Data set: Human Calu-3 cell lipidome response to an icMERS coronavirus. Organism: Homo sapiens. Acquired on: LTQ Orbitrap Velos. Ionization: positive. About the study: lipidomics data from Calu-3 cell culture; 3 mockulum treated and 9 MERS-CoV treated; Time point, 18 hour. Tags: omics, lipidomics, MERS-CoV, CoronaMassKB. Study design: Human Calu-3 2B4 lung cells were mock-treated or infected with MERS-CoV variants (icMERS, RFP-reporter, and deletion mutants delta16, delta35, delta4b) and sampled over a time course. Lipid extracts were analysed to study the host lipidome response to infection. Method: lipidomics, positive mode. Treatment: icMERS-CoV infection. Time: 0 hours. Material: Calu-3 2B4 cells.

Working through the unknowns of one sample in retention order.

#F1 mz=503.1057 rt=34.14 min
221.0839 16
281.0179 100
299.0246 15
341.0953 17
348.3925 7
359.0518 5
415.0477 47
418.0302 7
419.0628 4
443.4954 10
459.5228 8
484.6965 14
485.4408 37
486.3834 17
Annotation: Likely siloxane background ion. This scan alone may not settle the call. (p = 0.93)

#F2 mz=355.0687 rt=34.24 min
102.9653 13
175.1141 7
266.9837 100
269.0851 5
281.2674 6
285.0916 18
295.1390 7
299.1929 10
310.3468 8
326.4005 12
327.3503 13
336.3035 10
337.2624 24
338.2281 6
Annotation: Likely siloxane background ion. This scan alone may not settle the call. (p = 0.93)

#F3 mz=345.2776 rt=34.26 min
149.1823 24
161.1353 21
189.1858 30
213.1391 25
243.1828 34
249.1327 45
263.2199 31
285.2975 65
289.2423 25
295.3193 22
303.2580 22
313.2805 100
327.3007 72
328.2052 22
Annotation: Best ion formula, uncertain: C23H37O2+. This scan alone may not settle the call. Much of the strong signal is not assigned to this ion.

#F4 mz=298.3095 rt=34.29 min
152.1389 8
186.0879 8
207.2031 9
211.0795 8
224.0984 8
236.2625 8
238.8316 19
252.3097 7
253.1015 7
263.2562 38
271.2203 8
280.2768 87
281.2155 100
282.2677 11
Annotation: Best ion formula, uncertain: C19H40NO+.

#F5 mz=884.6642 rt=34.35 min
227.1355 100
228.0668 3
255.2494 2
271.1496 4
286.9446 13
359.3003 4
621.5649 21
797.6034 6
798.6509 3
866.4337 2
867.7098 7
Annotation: Best ion formula, uncertain: C46H94NO14+. This scan alone may not settle the call. Much of the strong signal is not assigned to this ion.

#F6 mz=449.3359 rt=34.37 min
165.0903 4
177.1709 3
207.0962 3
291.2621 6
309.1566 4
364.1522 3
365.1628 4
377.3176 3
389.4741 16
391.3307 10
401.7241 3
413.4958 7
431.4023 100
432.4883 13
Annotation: Best ion formula, uncertain: C26H45N2O4+. This scan alone may not settle the call. Much of the strong signal is not assigned to this ion.

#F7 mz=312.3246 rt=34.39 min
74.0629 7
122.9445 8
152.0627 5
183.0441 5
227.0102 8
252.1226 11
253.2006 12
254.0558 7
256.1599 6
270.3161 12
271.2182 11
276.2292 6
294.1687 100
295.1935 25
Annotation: Best ion formula, uncertain: C20H42NO+.

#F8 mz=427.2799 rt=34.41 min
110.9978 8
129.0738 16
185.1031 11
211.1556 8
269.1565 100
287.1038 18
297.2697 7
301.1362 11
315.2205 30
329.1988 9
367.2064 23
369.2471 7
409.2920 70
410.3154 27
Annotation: Best ion formula, uncertain: C25H40NaO4+. This ion alone may not settle the call.

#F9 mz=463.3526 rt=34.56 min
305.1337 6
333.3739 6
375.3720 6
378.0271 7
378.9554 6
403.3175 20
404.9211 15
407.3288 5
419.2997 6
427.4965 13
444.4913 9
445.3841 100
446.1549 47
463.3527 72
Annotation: Best ion formula, uncertain: C27H47N2O4+. This scan alone may not settle the call. Much of the strong signal is not assigned to this ion.

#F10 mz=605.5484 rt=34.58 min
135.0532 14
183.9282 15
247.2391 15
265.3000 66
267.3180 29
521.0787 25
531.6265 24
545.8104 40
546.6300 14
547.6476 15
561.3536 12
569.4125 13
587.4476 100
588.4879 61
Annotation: Ion formula C39H73O4+; adduct and structure open. This scan alone may not settle the call.

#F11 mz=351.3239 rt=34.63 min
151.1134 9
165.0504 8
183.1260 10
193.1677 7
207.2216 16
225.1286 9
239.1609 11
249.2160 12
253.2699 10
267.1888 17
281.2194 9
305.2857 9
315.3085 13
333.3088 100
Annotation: Ion formula C23H43O2+; adduct and structure open. This scan alone may not settle the call.

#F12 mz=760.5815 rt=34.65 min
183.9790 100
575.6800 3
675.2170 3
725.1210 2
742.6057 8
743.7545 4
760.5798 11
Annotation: Likely the lipid PC 34:1 (C42H82NO8P, [M+H]+). (p = 0.71)

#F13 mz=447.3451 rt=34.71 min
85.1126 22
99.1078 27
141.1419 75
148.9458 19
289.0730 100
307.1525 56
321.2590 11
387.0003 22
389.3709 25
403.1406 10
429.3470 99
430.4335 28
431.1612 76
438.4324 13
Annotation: Best ion formula, uncertain: C28H47O4+. This scan alone may not settle the call. Much of the strong signal is not assigned to this ion.

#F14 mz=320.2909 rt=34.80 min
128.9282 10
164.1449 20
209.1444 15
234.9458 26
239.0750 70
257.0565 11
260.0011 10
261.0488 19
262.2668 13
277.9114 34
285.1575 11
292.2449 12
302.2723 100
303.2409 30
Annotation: Best ion formula, uncertain: C19H39NNaO+. This ion alone may not settle the call. Much of the strong signal is not assigned to this ion.

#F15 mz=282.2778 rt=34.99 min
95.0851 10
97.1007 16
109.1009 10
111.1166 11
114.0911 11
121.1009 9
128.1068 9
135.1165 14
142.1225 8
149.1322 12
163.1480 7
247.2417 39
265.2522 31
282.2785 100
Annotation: A weak lead: FA 18:1 amide, C18H35NO, [M+H]+. (p = 0.62).
Fragment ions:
  95.0851 = C7H11+ (loss of C11H25NO)
  97.1007 = C7H13+ (loss of C11H23NO)
  109.1009 = C8H13+ (loss of C10H23NO)
  111.1166 = C8H15+ (loss of C10H21NO)
  114.0911 = C6H12NO+ (loss of C12H24)
  121.1009 = C9H13+ (loss of C9H23NO)
  128.1068 = C7H14NO+ (loss of C11H22)
  135.1165 = C10H15+ (loss of C8H21NO)
  142.1225 = C8H16NO+ (loss of C10H20)
  149.1322 = C11H17+ (loss of C7H19NO)
  247.2417 = C18H31+ (loss of H2O + NH3)
  265.2522 = C18H33O+ (loss of NH3)
  282.2785 = C18H36NO+ precursor

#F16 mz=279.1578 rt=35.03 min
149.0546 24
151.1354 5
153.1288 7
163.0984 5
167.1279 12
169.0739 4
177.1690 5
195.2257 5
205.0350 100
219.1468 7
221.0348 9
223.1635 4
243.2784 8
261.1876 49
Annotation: Ion formula C16H23O4+; adduct and structure open. This scan alone may not settle the call. Much of the strong signal is not assigned to this ion.

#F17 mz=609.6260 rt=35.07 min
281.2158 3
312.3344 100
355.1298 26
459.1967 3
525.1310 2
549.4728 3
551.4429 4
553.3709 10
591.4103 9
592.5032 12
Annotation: Likely siloxane background ion. This scan alone may not settle the call. (p = 0.93)

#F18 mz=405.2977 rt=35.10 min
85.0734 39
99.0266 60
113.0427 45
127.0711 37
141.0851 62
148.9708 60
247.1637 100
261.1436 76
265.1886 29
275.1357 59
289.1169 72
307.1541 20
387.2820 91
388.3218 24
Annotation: Best ion formula, uncertain: C25H41O4+. This scan alone may not settle the call. Much of the strong signal is not assigned to this ion.

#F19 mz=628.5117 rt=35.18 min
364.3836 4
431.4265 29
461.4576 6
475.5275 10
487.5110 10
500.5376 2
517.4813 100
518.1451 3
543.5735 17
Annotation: Likely inorganic or metal-containing ion. This scan alone may not settle the call. (p = 0.78)

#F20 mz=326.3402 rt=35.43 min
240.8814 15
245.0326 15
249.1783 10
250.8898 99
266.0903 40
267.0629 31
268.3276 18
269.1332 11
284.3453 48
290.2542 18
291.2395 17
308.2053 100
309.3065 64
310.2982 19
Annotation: Ion formula C21H44NO+; adduct and structure open. This scan alone may not settle the call.

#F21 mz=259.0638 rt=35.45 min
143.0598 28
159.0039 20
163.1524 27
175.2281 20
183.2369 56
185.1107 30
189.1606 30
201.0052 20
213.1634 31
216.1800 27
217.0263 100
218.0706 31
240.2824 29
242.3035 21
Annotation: Fragments with one fitting formula: 143.0598 C9H7N2+.

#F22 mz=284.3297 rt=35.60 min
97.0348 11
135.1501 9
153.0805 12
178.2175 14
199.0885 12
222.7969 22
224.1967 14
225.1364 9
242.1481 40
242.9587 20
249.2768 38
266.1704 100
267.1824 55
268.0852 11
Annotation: Best ion formula, uncertain: C19H42N+. Much of the strong signal is not assigned to this ion.

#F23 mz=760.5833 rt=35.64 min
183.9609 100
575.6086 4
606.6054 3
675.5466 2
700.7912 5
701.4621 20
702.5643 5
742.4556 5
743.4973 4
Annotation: Best ion formula, uncertain: C42H83NO8P+. This scan alone may not settle the call. Much of the strong signal is not assigned to this ion.

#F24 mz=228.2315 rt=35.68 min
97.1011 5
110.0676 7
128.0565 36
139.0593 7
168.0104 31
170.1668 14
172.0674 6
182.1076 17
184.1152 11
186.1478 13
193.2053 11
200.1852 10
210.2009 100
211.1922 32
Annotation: Best ion formula, uncertain: C14H30NO+. Much of the strong signal is not assigned to this ion.

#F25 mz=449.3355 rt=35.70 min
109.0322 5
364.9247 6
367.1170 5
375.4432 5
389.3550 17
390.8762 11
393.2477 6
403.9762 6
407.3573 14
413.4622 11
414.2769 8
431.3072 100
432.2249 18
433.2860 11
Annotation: Best ion formula, uncertain: C26H45N2O4+. This scan alone may not settle the call.

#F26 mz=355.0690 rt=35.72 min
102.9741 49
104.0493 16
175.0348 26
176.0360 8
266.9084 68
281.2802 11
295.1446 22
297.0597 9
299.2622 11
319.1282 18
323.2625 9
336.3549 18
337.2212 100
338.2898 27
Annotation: Likely siloxane background ion. This scan alone may not settle the call. (p = 0.93)

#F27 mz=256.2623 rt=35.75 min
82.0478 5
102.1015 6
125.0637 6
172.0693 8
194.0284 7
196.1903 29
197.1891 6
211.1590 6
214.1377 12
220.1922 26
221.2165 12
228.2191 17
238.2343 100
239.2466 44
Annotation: Best ion formula, uncertain: C16H34NO+. Much of the strong signal is not assigned to this ion.

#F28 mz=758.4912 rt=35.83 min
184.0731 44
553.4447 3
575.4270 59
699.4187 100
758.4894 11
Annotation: A weak lead: PC 30:1;O2, C38H74NO10P, [M+Na]+. (p = 0.92).
Fragment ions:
  699.4187 = C35H65NaO10P+ (loss of C3H9N)
  758.4894 = C38H74NNaO10P+ precursor

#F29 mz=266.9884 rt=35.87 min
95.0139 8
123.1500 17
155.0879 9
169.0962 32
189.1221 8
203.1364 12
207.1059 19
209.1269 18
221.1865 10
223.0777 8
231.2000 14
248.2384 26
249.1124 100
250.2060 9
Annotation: Likely inorganic or metal-containing ion. This scan alone may not settle the call. (p = 0.78)
